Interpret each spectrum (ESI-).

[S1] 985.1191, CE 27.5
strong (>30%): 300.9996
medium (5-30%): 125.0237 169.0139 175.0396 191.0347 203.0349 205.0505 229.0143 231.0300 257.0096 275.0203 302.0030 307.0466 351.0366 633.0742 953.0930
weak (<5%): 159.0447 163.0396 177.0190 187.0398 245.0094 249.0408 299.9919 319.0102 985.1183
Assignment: [M-H]- of C42H34O28; a weak lead is methyl neochebulagate, COC(=O)C1OC(=O)c2cc(O)c(O)c(O)c2C1C(CC(=O)O)C(=O)OC1C2COC(=O)c3cc(O)c(O)c(O)c3-c3c(cc(O)c(O)c3O)C(=O)OC1C(O)C(OC(=O)c1cc(O)c(O)c(O)c1)O2 or something close to it.
Peak formulas, by exact mass: 985.1183 = C42H33O28- (precursor); 953.0930 = C41H29O27- (CH4O lost); 633.0742 = C27H21O18-; 351.0366 = C15H11O10-; 307.0466 = C14H11O8-; 275.0203 = C13H7O7-; 249.0408 = C12H9O6-; 231.0300 = C12H7O5-; 205.0505 = C11H9O4-; 203.0349 = C11H7O4-; 191.0347 = C10H7O4-; 187.0398 = C11H7O3-; 177.0190 = C9H5O4-; 175.0396 = C10H7O3-; 169.0139 = C7H5O5-; 163.0396 = C9H7O3-; 159.0447 = C10H7O2-; 125.0237 = C6H5O3-

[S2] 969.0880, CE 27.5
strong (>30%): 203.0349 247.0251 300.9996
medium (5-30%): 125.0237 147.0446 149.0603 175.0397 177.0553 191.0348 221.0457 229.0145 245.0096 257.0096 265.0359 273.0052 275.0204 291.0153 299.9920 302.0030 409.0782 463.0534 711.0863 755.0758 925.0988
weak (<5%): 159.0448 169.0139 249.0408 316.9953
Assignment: C41H29O28-; most likely C41H30O28 as [M-H]-. No structure assigned.
Peak formulas, by exact mass: 925.0988 = C40H29O26- (CO2 lost); 755.0758 = C33H23O21-; 711.0863 = C32H23O19-; 463.0534 = C20H15O13-; 409.0782 = C18H17O11-; 291.0153 = C13H7O8-; 275.0204 = C13H7O7-; 265.0359 = C12H9O7-; 249.0408 = C12H9O6-; 247.0251 = C12H7O6-; 221.0457 = C11H9O5-; 203.0349 = C11H7O4-; 191.0348 = C10H7O4-; 177.0553 = C10H9O3-; 175.0397 = C10H7O3-; 169.0139 = C7H5O5-; 159.0448 = C10H7O2-; 149.0603 = C9H9O2-; 147.0446 = C9H7O2-; 125.0237 = C6H5O3-
Structure candidates for C41H30O28 [M-H]-, most likely first: O=C(O)C=C(C(=O)OC1C2COC(=O)c3cc(O)c(O)c(O)c3-c3c(cc(O)c(O)c3O)C(=O)OC1C(O)C(OC(=O)c1cc(O)c(O)c(O)c1)O2)C1c2c(cc(O)c(O)c2O)C(=O)OC1C(=O)O: 8%; O=C1CC2(O)OC(=O)C(OC1=O)C2c1c(C(=O)OC2C(OC(=O)c3cc(O)c(O)c(O)c3)OC3COC(=O)c4cc(O)c(O)c(O)c4-c4c(cc(O)c(O)c4O)C(=O)OC2C3O)cc(O)c(O)c1O: 4%; other: 88%

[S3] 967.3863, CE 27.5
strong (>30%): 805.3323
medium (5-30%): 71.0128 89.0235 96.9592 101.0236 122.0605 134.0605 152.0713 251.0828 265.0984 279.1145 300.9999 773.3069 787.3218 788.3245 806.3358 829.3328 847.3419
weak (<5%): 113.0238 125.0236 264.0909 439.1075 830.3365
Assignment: C47H59N4O18-; most likely C47H60N4O18 as [M-H]-. No structure assigned.
Peak formulas, by exact mass: 829.3328 = C43H49N4O13-; 805.3323 = C41H49N4O13-; 787.3218 = C41H47N4O12-; 279.1145 = C17H15N2O2-; 265.0984 = C16H13N2O2-; 251.0828 = C15H11N2O2-; 152.0713 = C8H10NO2-; 134.0605 = C8H8NO-; 122.0605 = C7H8NO-; 113.0238 = C5H5O3-

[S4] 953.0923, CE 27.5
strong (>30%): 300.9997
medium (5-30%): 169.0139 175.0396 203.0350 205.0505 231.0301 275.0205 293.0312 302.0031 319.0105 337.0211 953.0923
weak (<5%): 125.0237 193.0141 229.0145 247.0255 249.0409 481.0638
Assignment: [M-H]- of C41H30O27; a weak lead is O=C(O)CC1C(=O)Oc2c(O)c(O)cc3c2C1C(O)C(=O)OC1C2COC(=O)c4cc(O)c(O)c(O)c4-c4c(cc(O)c(O)c4O)C(=O)OC1C(OC3=O)C(OC(=O)c1cc(O)c(O)c(O)c1)O2 or something close to it.
Peak formulas, by exact mass: 953.0923 = C41H29O27- (precursor); 481.0638 = C20H17O14-; 337.0211 = C14H9O10-; 293.0312 = C13H9O8-; 275.0205 = C13H7O7-; 249.0409 = C12H9O6-; 247.0255 = C12H7O6-; 231.0301 = C12H7O5-; 205.0505 = C11H9O4-; 203.0350 = C11H7O4-; 193.0141 = C9H5O5-; 175.0396 = C10H7O3-; 169.0139 = C7H5O5-; 125.0237 = C6H5O3-

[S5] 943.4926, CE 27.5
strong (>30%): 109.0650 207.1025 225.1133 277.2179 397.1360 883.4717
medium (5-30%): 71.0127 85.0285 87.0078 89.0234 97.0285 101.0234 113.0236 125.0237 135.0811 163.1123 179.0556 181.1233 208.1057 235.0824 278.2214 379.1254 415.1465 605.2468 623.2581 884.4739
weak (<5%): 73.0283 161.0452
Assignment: Ion formula probably C47H75O19-.
Peak formulas, by exact mass: 883.4717 = C45H71O17- (C2H4O2 lost); 623.2581 = C27H43O16-; 605.2468 = C27H41O15-; 415.1465 = C15H27O13-; 397.1360 = C15H25O12-; 379.1254 = C15H23O11-; 277.2179 = C18H29O2-; 235.0824 = C9H15O7-; 225.1133 = C12H17O4-; 207.1025 = C12H15O3-; 181.1233 = C11H17O2-; 179.0556 = C6H11O6-; 163.1123 = C11H15O-; 161.0452 = C6H9O5-; 135.0811 = C9H11O-; 125.0237 = C6H5O3-; 113.0236 = C5H5O3-

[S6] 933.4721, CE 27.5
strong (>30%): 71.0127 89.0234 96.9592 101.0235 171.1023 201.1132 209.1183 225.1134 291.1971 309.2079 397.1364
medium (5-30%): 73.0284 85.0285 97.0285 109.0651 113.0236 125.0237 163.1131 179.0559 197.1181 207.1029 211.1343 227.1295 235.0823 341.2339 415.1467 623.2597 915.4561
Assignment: Ion formula probably C45H73O20-.
Peak formulas, by exact mass: 415.1467 = C15H27O13-; 397.1364 = C15H25O12-; 341.2339 = C19H33O5-; 309.2079 = C18H29O4-; 291.1971 = C18H27O3-; 235.0823 = C9H15O7-; 227.1295 = C12H19O4-; 225.1134 = C12H17O4-; 211.1343 = C12H19O3-; 209.1183 = C12H17O3-; 207.1029 = C12H15O3-; 201.1132 = C10H17O4-; 197.1181 = C11H17O3-; 179.0559 = C6H11O6-; 171.1023 = C9H15O3-; 163.1131 = C11H15O-; 125.0237 = C6H5O3-; 113.0236 = C5H5O3-; 109.0651 = C7H9O-

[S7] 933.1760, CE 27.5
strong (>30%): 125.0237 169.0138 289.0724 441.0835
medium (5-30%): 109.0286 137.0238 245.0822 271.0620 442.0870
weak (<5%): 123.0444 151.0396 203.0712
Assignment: C44H37O23-; most likely C44H38O23 as [M-H]-. No structure assigned.
Peak formulas, by exact mass: 441.0835 = C22H17O10-; 289.0724 = C15H13O6-; 271.0620 = C15H11O5-; 245.0822 = C14H13O4-; 203.0712 = C12H11O3-; 169.0138 = C7H5O5-; 151.0396 = C8H7O3-; 137.0238 = C7H5O3-; 125.0237 = C6H5O3-; 123.0444 = C7H7O2-; 109.0286 = C6H5O2-

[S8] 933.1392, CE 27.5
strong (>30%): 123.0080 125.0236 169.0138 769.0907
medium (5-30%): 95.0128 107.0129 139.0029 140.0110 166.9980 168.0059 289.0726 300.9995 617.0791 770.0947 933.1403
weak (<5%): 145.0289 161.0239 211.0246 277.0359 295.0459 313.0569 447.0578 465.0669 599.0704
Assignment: C43H33O24-; most likely C43H34O24 as [M-H]-. No structure assigned.
Peak formulas, by exact mass: 933.1403 = C43H33O24- (precursor); 769.0907 = C34H25O21-; 617.0791 = C27H21O17-; 599.0704 = C27H19O16-; 465.0669 = C20H17O13-; 447.0578 = C20H15O12-; 313.0569 = C13H13O9-; 295.0459 = C13H11O8-; 289.0726 = C15H13O6-; 277.0359 = C13H9O7-; 211.0246 = C9H7O6-; 169.0138 = C7H5O5-; 168.0059 = C7H4O5-•; 161.0239 = C9H5O3-; 145.0289 = C9H5O2-; 125.0236 = C6H5O3-
Structure candidates for C43H34O24 [M-H]-, most likely first: O=C(C=Cc1ccc(O)cc1)OC1OC(COC(=O)c2cc(O)c(O)c(O)c2)C(OC(=O)c2cc(O)c(O)c(O)c2)C(OC(=O)c2cc(O)c(O)c(O)c2)C1OC(=O)c1cc(O)c(O)c(O)c1 (in silico): 10%; O=C(C=Cc1ccc(O)cc1)OCC1OC(OC(=O)c2cc(O)c(O)c(O)c2)C(OC(=O)c2cc(O)c(O)c(O)c2)C(OC(=O)c2cc(O)c(O)c(O)c2)C1OC(=O)c1cc(O)c(O)c(O)c1: 10%; other: 80%

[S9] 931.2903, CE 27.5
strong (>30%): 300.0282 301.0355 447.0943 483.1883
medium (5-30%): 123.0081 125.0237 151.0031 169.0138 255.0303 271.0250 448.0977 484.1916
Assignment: Ion formula probably C44H51O22-.
Peak formulas, by exact mass: 483.1883 = C23H31O11-; 447.0943 = C21H19O11-; 301.0355 = C15H9O7-; 300.0282 = C15H8O7-•; 169.0138 = C7H5O5-; 125.0237 = C6H5O3-

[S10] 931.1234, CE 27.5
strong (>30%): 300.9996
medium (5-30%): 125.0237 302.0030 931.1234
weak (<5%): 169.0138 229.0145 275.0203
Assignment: C43H31O24-; most likely C43H32O24 as [M-H]-. No structure assigned. Likely class: Tannins.
Peak formulas, by exact mass: 931.1234 = C43H31O24- (precursor); 275.0203 = C13H7O7-; 169.0138 = C7H5O5-; 125.0237 = C6H5O3-

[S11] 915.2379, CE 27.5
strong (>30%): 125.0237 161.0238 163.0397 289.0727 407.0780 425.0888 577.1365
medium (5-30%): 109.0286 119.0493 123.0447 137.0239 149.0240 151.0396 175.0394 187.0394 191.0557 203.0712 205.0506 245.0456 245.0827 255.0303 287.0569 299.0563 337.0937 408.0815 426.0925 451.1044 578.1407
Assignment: C46H43O20-; most likely C46H44O20 as [M-H]-. No structure assigned.
Peak formulas, by exact mass: 577.1365 = C30H25O12-; 451.1044 = C24H19O9-; 425.0888 = C22H17O9-; 407.0780 = C22H15O8-; 337.0937 = C16H17O8-; 299.0563 = C16H11O6-; 289.0727 = C15H13O6-; 287.0569 = C15H11O6-; 245.0827 = C14H13O4-; 245.0456 = C13H9O5-; 205.0506 = C11H9O4-; 203.0712 = C12H11O3-; 191.0557 = C7H11O6-; 187.0394 = C11H7O3-; 175.0394 = C10H7O3-; 163.0397 = C9H7O3-; 161.0238 = C9H5O3-; 151.0396 = C8H7O3-; 149.0240 = C8H5O3-; 137.0239 = C7H5O3-; 125.0237 = C6H5O3-; 123.0447 = C7H7O2-; 109.0286 = C6H5O2-

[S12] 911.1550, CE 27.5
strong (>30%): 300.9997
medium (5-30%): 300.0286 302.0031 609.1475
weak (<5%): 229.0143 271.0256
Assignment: Ion formula probably C41H35O24-.

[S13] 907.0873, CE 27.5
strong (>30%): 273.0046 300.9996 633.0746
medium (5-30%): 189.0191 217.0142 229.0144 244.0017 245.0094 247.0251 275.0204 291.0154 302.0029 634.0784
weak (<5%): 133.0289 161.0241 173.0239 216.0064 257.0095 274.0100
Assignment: The ion is C40H27O25-.
Peak formulas, by exact mass: 291.0154 = C13H7O8-; 275.0204 = C13H7O7-; 247.0251 = C12H7O6-; 161.0241 = C9H5O3-; 133.0289 = C8H5O2-

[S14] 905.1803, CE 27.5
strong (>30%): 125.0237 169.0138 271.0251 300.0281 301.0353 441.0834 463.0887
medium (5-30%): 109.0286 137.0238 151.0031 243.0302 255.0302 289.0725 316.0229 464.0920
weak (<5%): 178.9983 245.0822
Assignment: Ion formula probably C43H37O22-.
Peak formulas, by exact mass: 463.0887 = C21H19O12-; 441.0834 = C22H17O10-; 316.0229 = C15H8O8-•; 301.0353 = C15H9O7-; 300.0281 = C15H8O7-•; 289.0725 = C15H13O6-; 245.0822 = C14H13O4-; 243.0302 = C13H7O5-; 169.0138 = C7H5O5-; 137.0238 = C7H5O3-; 125.0237 = C6H5O3-

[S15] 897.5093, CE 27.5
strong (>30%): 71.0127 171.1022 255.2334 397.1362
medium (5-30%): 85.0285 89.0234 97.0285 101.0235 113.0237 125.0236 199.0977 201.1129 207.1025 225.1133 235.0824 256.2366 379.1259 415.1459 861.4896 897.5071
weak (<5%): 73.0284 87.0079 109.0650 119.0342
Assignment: C43H77O19-; most likely C43H78O19 as [M-H]-. No structure assigned.
Peak formulas, by exact mass: 897.5071 = C43H77O19- (precursor); 415.1459 = C15H27O13-; 397.1362 = C15H25O12-; 379.1259 = C15H23O11-; 255.2334 = C16H31O2-; 235.0824 = C9H15O7-; 225.1133 = C12H17O4-; 207.1025 = C12H15O3-; 201.1129 = C10H17O4-; 199.0977 = C10H15O4-; 171.1022 = C9H15O3-; 125.0236 = C6H5O3-; 119.0342 = C4H7O4-; 113.0237 = C5H5O3-; 109.0650 = C7H9O-; 87.0079 = C3H3O3-

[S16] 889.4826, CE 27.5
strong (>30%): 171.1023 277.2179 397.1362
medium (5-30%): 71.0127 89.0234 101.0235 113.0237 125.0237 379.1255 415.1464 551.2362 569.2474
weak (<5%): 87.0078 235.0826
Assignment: Ion formula probably C44H73O18-.
Peak formulas, by exact mass: 569.2474 = C24H41O15-; 551.2362 = C24H39O14-; 415.1464 = C15H27O13-; 397.1362 = C15H25O12-; 379.1255 = C15H23O11-; 277.2179 = C18H29O2-; 235.0826 = C9H15O7-; 171.1023 = C9H15O3-; 125.0237 = C6H5O3-; 113.0237 = C5H5O3-

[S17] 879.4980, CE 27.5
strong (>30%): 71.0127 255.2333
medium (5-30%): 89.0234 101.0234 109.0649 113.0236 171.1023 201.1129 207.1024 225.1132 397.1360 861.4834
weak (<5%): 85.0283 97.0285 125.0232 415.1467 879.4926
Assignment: C43H75O18-; most likely C43H76O18 as [M-H]-. No structure assigned.
Peak formulas, by exact mass: 879.4926 = C43H75O18- (precursor); 861.4834 = C43H73O17- (H2O lost); 415.1467 = C15H27O13-; 397.1360 = C15H25O12-; 255.2333 = C16H31O2-; 225.1132 = C12H17O4-; 207.1024 = C12H15O3-; 201.1129 = C10H17O4-; 171.1023 = C9H15O3-; 113.0236 = C5H5O3-

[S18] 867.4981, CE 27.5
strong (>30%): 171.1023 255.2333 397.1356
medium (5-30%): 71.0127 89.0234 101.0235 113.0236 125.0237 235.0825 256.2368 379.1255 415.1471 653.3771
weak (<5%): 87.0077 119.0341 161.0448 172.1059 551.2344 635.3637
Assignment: Ion formula probably C42H75O18-.
Peak formulas, by exact mass: 653.3771 = C31H57O14-; 635.3637 = C31H55O13-; 551.2344 = C24H39O14-; 415.1471 = C15H27O13-; 397.1356 = C15H25O12-; 379.1255 = C15H23O11-; 255.2333 = C16H31O2-; 235.0825 = C9H15O7-; 171.1023 = C9H15O3-; 161.0448 = C6H9O5-; 125.0237 = C6H5O3-; 113.0236 = C5H5O3-

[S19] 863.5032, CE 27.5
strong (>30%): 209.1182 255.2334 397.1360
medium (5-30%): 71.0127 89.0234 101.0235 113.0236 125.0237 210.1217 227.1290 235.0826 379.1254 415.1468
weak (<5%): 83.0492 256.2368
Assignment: Ion formula probably C43H75O17-.
Peak formulas, by exact mass: 415.1468 = C15H27O13-; 397.1360 = C15H25O12-; 379.1254 = C15H23O11-; 255.2334 = C16H31O2-; 235.0826 = C9H15O7-; 227.1290 = C12H19O4-; 209.1182 = C12H17O3-; 125.0237 = C6H5O3-; 113.0236 = C5H5O3-

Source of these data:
Study organism: Vernicia fordii
MS platform: Q Exactive
Study: Reference metabolome of Vernicia fordii, several tissues, redundant spectra removed
